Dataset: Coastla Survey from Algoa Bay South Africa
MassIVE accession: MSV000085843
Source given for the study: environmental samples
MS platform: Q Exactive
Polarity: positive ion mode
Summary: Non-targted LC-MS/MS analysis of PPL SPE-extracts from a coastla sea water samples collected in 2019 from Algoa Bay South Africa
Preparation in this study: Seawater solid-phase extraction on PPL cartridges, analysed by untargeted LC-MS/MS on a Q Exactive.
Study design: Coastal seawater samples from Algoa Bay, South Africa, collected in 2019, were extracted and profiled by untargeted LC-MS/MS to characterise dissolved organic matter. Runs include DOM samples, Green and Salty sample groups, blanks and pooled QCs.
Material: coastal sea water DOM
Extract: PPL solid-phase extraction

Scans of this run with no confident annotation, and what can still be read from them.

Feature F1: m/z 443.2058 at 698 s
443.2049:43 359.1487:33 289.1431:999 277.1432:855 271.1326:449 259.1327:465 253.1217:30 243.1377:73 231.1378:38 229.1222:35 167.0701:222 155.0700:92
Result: [M+H]+ of C25H30O7; a weak lead is CCc1oc(=O)c(Cc2c(O)c3c(c(C(=O)C(C)CC)c2O)OC(C)(C)C=C3)c(O)c1C or something close to it. (p = 0.50).
Structure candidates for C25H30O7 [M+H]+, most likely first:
CCc1oc(=O)c(Cc2c(O)c3c(c(C(=O)C(C)CC)c2O)OC(C)(C)C=C3)c(O)c1C: 0.19
C=C(C)C1Cc2c(O)c(Cc3c(O)c(C)c(CC)oc3=O)c(O)c(C(=O)C(C)CC)c2O1: 0.12
C=C(C)C1Cc2c(O)c(C(=O)C(C)CC)c(O)c(Cc3c(O)c(C)c(CC)oc3=O)c2O1: 0.03
something else: 0.66
Annotated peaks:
443.2049 C25H31O7+ (precursor)
289.1431 C17H21O4+
277.1432 C16H21O4+
271.1326 C17H19O3+
259.1327 C16H19O3+
243.1377 C16H19O2+
167.0701 C9H11O3+
155.0700 C8H11O3+

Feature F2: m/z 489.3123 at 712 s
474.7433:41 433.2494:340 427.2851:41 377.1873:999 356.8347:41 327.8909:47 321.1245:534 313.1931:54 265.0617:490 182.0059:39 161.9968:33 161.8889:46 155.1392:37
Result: C29H46O4P+; most likely C29H45O4P as [M+H]+. No structure assigned.

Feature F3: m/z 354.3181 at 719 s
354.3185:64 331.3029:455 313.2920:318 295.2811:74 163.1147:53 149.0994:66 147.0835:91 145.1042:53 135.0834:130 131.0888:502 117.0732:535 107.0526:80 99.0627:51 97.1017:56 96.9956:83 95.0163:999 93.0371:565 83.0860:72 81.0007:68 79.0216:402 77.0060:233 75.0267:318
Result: Low-mass fragments fit 97.1017 C7H13+, 83.0860 C6H11+.
